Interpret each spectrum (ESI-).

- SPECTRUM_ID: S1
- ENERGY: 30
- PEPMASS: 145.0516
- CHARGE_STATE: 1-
#1 145.0516/280 C6H9O4- precursor
#2 127.0411/221 C6H7O3- loss of H2O
#3 116.9294/24
#4 116.9220/50
#5 115.9218/751
#6 101.0618/341 C5H9O2- loss of CO2
#7 99.0826/26
#8 87.0094/999 C3H3O3- loss of C3H6O
#9 83.0507/417 C5H7O- loss of CH2O3
#10 80.9962/33
#11 59.0137/31
#12 57.0344/60 C3H5O- loss of C3H4O3
Tentative composition C6H9O4-. Confidence 0.90. RT 6.9 min.

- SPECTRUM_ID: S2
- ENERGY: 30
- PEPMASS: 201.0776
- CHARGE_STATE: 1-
#1 201.0775/429 C9H13O5- precursor
#2 183.1036/181
#3 183.0670/33
#4 180.9931/23
#5 157.0878/158 C8H13O3- loss of CO2
#6 143.1087/29
#7 143.0360/68 C6H7O4- loss of C3H6O
#8 141.0565/62 C7H9O3- loss of C2H4O2
#9 139.1138/344
#10 139.0776/22
#11 132.9804/20
#12 127.0412/180 C6H7O3- loss of C3H6O2
#13 116.9296/72
#14 115.0411/22
#15 113.0619/327 C6H9O2- loss of C3H4O3
#16 111.0825/32
#17 103.0048/130 C3H3O4- loss of C6H10O
#18 99.0462/196 C5H7O2-
#19 97.0669/98 C6H9O-
#20 87.0094/999 C3H3O3-
#21 85.0300/77 C4H5O2-
#22 83.0507/29
#23 59.0137/181 C2H3O2-
#24 57.9755/25
#25 57.0344/242 C3H5O-
Tentative composition C9H13O5-. Confidence 0.85. RT 6.9 min.

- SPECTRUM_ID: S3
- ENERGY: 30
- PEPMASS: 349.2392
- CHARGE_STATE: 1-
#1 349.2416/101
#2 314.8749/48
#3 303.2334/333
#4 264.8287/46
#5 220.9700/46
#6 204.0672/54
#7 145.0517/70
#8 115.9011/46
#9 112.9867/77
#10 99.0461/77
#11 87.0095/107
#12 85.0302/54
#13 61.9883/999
The ion is C21H33O4-. Some main peaks are unassigned, so the spectrum may be mixed. The spectrum may be mixed. RT 6.9 min.

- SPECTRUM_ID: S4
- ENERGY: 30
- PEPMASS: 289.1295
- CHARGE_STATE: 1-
#1 289.1295/187 C13H21O7- precursor
#2 271.1191/52 C13H19O6- loss of H2O
#3 248.9954/71
#4 228.9898/97
#5 215.1291/50 C11H19O4- loss of C2H2O3
#6 204.9898/194
#7 185.0825/280 C9H13O4-
#8 174.9566/94
#9 159.0671/76 C7H11O4-
#10 158.9795/86
#11 157.1027/46 C12H13-
#12 115.9219/50
#13 113.0619/230 C6H9O2-
#14 112.9867/308
#15 101.0254/196 C4H5O3-
#16 99.0462/105 C5H7O2-
#17 97.0670/382 C6H9O-
#18 97.0305/100 C5H5O2-
#19 95.0511/85 C6H7O-
#20 87.0457/269 C4H7O2-
#21 87.0095/999 C3H3O3-
#22 73.0296/72 C3H5O2-
#23 71.0139/190 C3H3O2-
#24 68.9958/67
#25 61.9882/87
#26 59.9851/83
#27 59.0137/576 C2H3O2-
#28 57.0344/460 C3H5O-
Tentative composition C13H21O7-. Confidence 0.72. RT 6.9 min.

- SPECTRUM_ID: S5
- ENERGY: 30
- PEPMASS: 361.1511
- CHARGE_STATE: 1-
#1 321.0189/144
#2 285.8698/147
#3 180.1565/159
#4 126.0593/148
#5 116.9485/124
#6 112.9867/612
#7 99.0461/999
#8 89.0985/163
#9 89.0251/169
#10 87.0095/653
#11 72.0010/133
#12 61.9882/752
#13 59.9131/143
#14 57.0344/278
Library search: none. Formula: undetermined. Fragments with one fitting formula: 89.0251 C3H5O3-, 87.0095 C3H3O3-, 57.0344 C3H5O-. RT 6.9 min.

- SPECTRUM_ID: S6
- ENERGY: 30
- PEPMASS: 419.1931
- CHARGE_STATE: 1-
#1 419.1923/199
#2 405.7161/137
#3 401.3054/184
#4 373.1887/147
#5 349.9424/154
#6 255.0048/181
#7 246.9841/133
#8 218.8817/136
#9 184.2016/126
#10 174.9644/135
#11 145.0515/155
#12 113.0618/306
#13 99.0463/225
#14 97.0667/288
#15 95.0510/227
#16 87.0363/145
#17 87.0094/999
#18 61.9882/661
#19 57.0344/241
Reads as magnesium adduct ion (MgC18H34NO6Cl-). Confidence 0.55. RT 7.0 min.

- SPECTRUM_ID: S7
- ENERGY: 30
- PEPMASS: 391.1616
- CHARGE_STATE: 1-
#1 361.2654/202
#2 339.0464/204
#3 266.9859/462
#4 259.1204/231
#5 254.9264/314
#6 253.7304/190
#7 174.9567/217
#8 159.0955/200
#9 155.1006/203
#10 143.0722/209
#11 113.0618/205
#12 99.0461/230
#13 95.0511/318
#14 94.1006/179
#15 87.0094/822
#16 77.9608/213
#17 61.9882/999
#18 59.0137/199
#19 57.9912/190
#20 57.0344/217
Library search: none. Formula: undetermined. Mass differences fit C5H8O4 to 259.1204. Fragments with one fitting formula: 143.0722 C7H11O3-, 95.0511 C6H7O-, 87.0094 C3H3O3-, 59.0137 C2H3O2-, 57.0344 C3H5O-. RT 7.0 min.

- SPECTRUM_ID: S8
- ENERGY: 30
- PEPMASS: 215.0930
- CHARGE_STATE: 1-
#1 215.0930/999 C10H15O5- precursor
#2 197.1190/190
#3 197.0825/32 C10H13O4- loss of H2O
#4 171.1036/524 C9H15O3- loss of CO2
#5 153.1294/164
#6 153.0932/149 C9H13O2- loss of CH2O3
#7 137.0983/20
#8 129.0568/31 C6H9O3- loss of C4H6O2
#9 127.0775/66 C7H11O2- loss of C3H4O3
#10 127.0411/32 C6H7O3- loss of C4H8O2
#11 125.0983/141 C8H13O- loss of C2H2O4
#12 116.9296/22
#13 113.0619/91 C6H9O2-
#14 111.0825/69 C7H11O-
#15 111.0462/113 C6H7O2-
#16 109.0669/34 C7H9O-
#17 99.0462/32 C5H7O2-
#18 97.0669/99 C6H9O-
#19 87.0093/157 C3H3O3-
#20 85.0300/66 C4H5O2-
#21 83.0506/33 C5H7O-
#22 75.0090/27 C2H3O3-
#23 73.0296/75 C3H5O2-
#24 71.0139/112 C3H3O2-
#25 61.9883/24
#26 59.0137/438 C2H3O2-
#27 57.0343/151 C3H5O-
Tentative composition C10H15O5-. Confidence 0.84. The spectrum may be mixed. RT 7.1 min.

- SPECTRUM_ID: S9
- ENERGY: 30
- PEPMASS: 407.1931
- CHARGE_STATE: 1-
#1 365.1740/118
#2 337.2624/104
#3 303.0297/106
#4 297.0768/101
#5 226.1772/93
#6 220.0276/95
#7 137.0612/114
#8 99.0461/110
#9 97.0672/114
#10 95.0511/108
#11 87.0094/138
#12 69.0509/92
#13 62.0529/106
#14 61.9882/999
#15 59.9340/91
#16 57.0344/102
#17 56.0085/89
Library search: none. Formula: undetermined. Fragments with one fitting formula: 87.0094 C3H3O3-, 57.0344 C3H5O-. RT 7.1 min.

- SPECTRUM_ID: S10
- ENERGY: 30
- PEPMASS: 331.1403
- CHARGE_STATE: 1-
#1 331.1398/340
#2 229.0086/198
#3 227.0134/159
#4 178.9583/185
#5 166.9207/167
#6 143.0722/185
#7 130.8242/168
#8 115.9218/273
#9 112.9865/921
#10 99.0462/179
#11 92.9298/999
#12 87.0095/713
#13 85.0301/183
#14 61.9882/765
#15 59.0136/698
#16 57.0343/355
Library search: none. Formula: undetermined. Fragments with one fitting formula: 143.0722 C7H11O3-, 87.0095 C3H3O3-, 85.0301 C4H5O2-, 59.0136 C2H3O2-, 57.0343 C3H5O-. RT 7.1 min.

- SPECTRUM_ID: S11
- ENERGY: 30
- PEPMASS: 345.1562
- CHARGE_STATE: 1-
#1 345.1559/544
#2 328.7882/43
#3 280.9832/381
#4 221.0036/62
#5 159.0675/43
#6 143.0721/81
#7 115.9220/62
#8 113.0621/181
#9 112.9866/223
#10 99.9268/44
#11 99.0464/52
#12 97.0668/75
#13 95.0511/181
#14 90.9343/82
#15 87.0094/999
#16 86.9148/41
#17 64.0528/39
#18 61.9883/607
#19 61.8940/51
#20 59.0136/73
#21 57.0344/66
Tentative composition C16H25O8-. This spectrum alone may not be enough to confirm it. The spectrum may be mixed. RT 7.1 min.

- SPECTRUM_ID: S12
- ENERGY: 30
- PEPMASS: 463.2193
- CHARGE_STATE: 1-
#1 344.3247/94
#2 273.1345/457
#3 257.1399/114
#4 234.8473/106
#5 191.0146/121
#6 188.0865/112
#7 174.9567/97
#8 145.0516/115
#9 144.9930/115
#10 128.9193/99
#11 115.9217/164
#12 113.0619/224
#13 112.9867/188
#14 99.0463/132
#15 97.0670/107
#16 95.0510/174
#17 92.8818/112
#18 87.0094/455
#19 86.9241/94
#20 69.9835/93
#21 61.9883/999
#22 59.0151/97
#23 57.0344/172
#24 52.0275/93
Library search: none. Formula: undetermined. Fragments with one fitting formula: 95.0510 C6H7O-, 87.0094 C3H3O3-, 57.0344 C3H5O-. RT 7.2 min.

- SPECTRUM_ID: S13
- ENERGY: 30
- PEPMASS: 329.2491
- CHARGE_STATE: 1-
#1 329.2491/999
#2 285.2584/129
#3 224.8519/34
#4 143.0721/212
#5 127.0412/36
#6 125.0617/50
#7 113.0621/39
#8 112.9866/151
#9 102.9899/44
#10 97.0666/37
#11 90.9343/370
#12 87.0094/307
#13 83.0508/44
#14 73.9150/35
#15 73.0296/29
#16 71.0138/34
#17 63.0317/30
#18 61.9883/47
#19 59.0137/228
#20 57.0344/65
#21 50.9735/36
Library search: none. Formula: undetermined. Mass differences fit CO2 to 285.2584. Fragments with one fitting formula: 125.0617 C7H9O2-, 97.0666 C6H9O-, 87.0094 C3H3O3-, 83.0508 C5H7O-, 73.0296 C3H5O2-, 71.0138 C3H3O2-, 59.0137 C2H3O2-, 57.0344 C3H5O-. The spectrum may be mixed. RT 7.2 min.

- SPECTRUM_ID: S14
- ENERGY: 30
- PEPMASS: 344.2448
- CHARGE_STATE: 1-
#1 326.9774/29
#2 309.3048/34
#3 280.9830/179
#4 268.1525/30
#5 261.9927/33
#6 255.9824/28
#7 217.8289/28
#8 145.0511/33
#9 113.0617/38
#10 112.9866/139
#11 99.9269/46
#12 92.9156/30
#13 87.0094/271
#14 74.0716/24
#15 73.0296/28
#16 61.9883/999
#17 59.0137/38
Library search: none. Tentative formulas, best first: C18H34NO5- (score 0.69, explains 44%). Fragments with one fitting formula: 87.0094 C3H3O3-. RT 7.2 min.

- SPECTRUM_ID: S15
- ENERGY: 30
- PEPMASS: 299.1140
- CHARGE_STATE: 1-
#1 299.1141/491 C14H19O7- precursor
#2 238.9944/136
#3 231.0881/151 C10H15O6- loss of C4H4O
#4 214.9940/164
#5 187.9426/212
#6 184.9510/272
#7 127.0411/165 C6H7O3-
#8 125.0615/125 C7H9O2-
#9 113.0620/177
#10 113.0257/114
#11 112.9867/300
#12 104.8955/121
#13 99.9458/123
#14 99.9269/132
#15 99.0462/123 C5H7O2-
#16 87.0094/999 C3H3O3-
#17 69.0347/145 C4H5O-
#18 68.8977/117
#19 61.9882/143
#20 59.0137/496 C2H3O2-
#21 57.0344/155 C3H5O-
Tentative composition C14H19O7-. A better scan would help confirm this. Confidence 0.83. RT 7.3 min.

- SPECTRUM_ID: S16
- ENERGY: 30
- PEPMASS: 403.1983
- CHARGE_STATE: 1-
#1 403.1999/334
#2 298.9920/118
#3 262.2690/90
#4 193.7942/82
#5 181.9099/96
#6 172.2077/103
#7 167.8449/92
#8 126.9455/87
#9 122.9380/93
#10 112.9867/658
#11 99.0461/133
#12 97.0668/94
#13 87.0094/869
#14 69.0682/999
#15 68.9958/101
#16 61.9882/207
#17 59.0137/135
Tentative composition C19H31O9-. This spectrum alone may not be enough to confirm it. RT 7.3 min.

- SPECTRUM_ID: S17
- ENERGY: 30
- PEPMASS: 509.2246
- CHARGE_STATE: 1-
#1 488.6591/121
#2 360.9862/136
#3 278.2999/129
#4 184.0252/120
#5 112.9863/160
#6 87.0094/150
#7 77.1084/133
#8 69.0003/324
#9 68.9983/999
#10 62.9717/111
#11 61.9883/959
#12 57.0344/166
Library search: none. Formula: undetermined. Fragments with one fitting formula: 87.0094 C3H3O3-, 57.0344 C3H5O-. RT 7.3 min.

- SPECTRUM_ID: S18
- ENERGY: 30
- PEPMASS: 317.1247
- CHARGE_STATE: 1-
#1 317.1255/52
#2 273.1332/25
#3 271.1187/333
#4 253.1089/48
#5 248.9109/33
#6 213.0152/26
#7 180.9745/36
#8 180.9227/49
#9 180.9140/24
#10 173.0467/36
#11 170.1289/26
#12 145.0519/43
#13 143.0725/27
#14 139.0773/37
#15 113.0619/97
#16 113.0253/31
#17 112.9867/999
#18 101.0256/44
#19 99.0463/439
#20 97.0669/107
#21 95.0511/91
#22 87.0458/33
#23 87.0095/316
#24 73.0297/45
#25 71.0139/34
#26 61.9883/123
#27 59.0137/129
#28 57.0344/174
Tentative composition C14H21O8-. Another ion of the same compound would help confirm this. RT 7.3 min.

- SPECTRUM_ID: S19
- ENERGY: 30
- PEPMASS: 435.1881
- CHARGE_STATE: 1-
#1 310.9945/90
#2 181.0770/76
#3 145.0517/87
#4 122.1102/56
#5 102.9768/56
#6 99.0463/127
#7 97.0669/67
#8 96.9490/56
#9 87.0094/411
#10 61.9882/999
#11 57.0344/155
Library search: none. Tentative formulas, best first: C20H27N4O7- (score 0.11, explains 67%). Fragments with one fitting formula: 87.0094 C3H3O3-, 57.0344 C3H5O-. RT 7.3 min.

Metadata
Organism: Homo sapiens
Instrument: Thermo Q Exactive Orbitrap
Sample metadata: strain: MiaPaCa-2; material: pancreatic cancer cells; extract: methanol/MTBE/water lipid extraction (upper MTBE phase); chromatography: Reversed phase; Cadenza CD-C18 HPLC column (3.0 μm) 2.0 mm i.d. x 150 mm length (Imtakt, CD025)
Title: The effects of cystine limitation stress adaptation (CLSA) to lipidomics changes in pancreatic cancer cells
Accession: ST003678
